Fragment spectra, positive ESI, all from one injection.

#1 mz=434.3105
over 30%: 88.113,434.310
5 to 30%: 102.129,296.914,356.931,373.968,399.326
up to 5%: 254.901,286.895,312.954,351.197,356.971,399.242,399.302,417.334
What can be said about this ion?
By mass alone: 102.129 C6H16N+, 88.113 C5H14N+. tR 12.1 min.

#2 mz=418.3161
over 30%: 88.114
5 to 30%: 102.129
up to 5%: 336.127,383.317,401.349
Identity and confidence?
By mass alone: 102.129 C6H16N+, 88.114 C5H14N+. Formula candidates: C22H44NO6+, score 0.39. tR 12.2 min.

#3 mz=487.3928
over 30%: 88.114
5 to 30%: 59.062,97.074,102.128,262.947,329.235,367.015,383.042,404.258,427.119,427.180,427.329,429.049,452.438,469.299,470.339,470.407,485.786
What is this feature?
By mass alone: 102.128 C6H16N+, 59.062 C2H7N2+. tR 13.7 min.

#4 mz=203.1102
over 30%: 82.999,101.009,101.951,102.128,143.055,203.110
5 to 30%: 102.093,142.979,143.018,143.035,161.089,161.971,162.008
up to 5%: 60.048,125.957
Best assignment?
No annotation. tR 14.6 min.

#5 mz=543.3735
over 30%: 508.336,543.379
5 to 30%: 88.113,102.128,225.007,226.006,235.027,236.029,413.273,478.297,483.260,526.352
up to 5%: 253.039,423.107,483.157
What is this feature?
Neutral losses: H2O + NH3 to 508.336. By mass alone: 102.128 C6H16N+, 88.113 C5H14N+. tR 15.3 min.

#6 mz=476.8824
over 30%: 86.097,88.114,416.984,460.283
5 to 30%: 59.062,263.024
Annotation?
By mass alone: 88.114 C5H14N+, 86.097 C5H12N+, 59.062 C2H7N2+. Often a marker: 86.097 (leucine or isoleucine immonium); isomers are possible. tR 15.5 min.

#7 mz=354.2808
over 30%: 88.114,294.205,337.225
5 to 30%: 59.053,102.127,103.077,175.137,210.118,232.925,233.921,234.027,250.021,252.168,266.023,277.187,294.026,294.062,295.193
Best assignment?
By mass alone: 103.077 C5H11O2+, 102.127 C6H16N+. tR 17.0 min.

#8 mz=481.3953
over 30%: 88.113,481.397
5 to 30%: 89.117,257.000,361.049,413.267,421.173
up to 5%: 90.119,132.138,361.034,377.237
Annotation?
By mass alone: 132.138 C7H18NO+, 88.113 C5H14N+. tR 17.4 min.

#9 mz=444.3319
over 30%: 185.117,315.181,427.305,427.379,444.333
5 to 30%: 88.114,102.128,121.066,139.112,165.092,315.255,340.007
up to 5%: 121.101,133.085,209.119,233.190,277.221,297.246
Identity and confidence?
Neutral losses: NH3 to 427.305. By mass alone: 121.101 C9H13+, 102.128 C6H16N+. tR 17.5 min.

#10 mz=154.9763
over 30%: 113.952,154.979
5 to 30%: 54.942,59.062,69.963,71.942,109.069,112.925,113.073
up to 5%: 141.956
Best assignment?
Reads as inorganic or metal-containing ion. tR 18.1 min.

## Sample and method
Material: lipid standards
Run type: standard
Dataset: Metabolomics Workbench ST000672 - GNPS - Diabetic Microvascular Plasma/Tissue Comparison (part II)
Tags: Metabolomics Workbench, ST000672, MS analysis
